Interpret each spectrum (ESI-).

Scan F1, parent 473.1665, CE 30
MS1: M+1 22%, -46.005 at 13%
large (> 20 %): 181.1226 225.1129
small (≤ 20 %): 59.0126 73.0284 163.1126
Tentative composition C21H29O12-. Another ion of the same compound would help confirm this. RT = 6.5 min.
Peak formulas, by exact mass: m/z 59.0126 C2H3O2-; m/z 73.0284 C3H5O2-; m/z 163.1126 C11H15O-; m/z 181.1226 C11H17O2-; m/z 225.1129 C12H17O4-

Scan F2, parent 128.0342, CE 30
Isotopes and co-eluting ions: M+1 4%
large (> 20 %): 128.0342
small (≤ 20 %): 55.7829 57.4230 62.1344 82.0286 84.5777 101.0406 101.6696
Ion formula C5H6NO3-; adduct and structure open. A better scan would help confirm this. RT = 6.5 min

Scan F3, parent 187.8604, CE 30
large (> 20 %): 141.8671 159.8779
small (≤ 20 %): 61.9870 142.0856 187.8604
Reads as inorganic or metal-containing ion. RT = 6.5 min

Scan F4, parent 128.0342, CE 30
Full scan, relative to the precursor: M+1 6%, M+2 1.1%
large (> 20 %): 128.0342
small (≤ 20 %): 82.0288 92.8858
Tentative composition C5H6NO3-. A better scan would help confirm this. RT = 6.5 min.
Peak formulas, by exact mass: m/z 82.0288 C4H4NO- loss of CH2O2; m/z 128.0342 C5H6NO3- precursor

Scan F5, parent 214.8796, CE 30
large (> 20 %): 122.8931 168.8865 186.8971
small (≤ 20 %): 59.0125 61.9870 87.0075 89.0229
Reads as inorganic or metal-containing ion. RT = 6.5 min

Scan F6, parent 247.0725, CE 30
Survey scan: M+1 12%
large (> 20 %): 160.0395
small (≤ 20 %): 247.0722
C12H11N2O4-; most likely C12H12N2O4 as [M-H]-. No structure assigned. RT = 6.5 min.
Peak formulas, by exact mass: m/z 160.0395 C9H6NO2- loss of C3H5NO2; m/z 247.0722 C12H11N2O4- precursor

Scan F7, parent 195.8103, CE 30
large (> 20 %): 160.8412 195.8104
Reads as inorganic or metal-containing ion. A better scan would help confirm this. RT = 6.6 min

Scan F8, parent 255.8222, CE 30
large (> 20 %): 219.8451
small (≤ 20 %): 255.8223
Reads as inorganic or metal-containing ion. RT = 6.6 min

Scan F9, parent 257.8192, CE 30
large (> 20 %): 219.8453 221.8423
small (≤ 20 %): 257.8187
Reads as inorganic or metal-containing ion. A better scan would help confirm this. RT = 6.6 min

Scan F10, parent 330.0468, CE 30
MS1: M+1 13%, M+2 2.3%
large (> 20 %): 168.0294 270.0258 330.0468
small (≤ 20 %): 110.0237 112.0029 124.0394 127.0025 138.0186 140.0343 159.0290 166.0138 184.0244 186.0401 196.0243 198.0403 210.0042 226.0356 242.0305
By mass alone: 140.0343 C6H6NO3-, 127.0025 C5H3O4-, 112.0029 C4H2NO3-, 110.0237 C5H4NO2-. RT = 6.6 min

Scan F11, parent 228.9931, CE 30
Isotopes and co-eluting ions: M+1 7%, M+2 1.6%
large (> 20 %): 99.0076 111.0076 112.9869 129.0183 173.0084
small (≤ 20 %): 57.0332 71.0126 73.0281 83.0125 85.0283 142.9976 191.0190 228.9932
C6H8ClO7-; most likely C6H9ClO7 as [M-H]-. No structure assigned. What was isolated is the M+2 isotope of that ion. RT = 6.6 min

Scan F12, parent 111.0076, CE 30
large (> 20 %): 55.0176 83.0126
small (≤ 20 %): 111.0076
C5H3O3-; most likely C5H4O3 as [M-H]-. No structure assigned. A better scan would help confirm this. RT = 6.6 min.
Peak formulas, by exact mass: m/z 55.0176 C3H3O- loss of C2O2; m/z 83.0126 C4H3O2- loss of CO; m/z 111.0076 C5H3O3- precursor

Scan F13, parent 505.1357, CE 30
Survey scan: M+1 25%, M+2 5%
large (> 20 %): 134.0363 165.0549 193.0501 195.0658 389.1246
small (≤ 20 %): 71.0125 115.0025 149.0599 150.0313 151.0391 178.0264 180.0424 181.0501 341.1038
Tentatively Feruloylmalate(4-O-8)Coniferyl alcohol-2, COc1cc(C(O)C(CO)Oc2ccc(C=CC(=O)OC(CC(=O)O)C(=O)O)cc2OC)ccc1O (C24H26O12, [M-H]-). RT = 6.6 min.
Peak formulas, by exact mass: m/z 71.0125 C3H3O2-; m/z 115.0025 C4H3O4-; m/z 149.0599 C9H9O2-; m/z 151.0391 C8H7O3-; m/z 165.0549 C9H9O3-; m/z 181.0501 C9H9O4-; m/z 193.0501 C10H9O4-; m/z 195.0658 C10H11O4-
Ranked candidates for C24H26O12 [M-H]-: Feruloylmalate(4-O-8)Coniferyl alcohol-2, COc1cc(C(O)C(CO)Oc2ccc(C=CC(=O)OC(CC(=O)O)C(=O)O)cc2OC)ccc1O: 65%; other: 35%

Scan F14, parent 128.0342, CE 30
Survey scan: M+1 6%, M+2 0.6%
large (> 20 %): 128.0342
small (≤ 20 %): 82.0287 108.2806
Tentative composition C5H6NO3-. A better scan would help confirm this. RT = 6.6 min.
Peak formulas, by exact mass: m/z 82.0287 C4H4NO- loss of CH2O2; m/z 128.0342 C5H6NO3- precursor

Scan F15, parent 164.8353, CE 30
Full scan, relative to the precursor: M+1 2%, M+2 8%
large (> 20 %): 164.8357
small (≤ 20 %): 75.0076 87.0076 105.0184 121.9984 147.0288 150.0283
No annotation. RT = 6.6 min

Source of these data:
Organism: Arabidopsis thaliana
Instrument: Thermo Q Exactive HF hybrid Orbitrap
Preparation in this study: Lyophilized tissue extracted with methanol/MTBE/water; lipids on CSH C18 positive mode, polar metabolites on BEH amide HILIC in positive and negative mode, Thermo Q Exactive HF.
Run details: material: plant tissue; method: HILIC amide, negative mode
Study: Arabidopsis Nit1 knockout metabolomics
Repository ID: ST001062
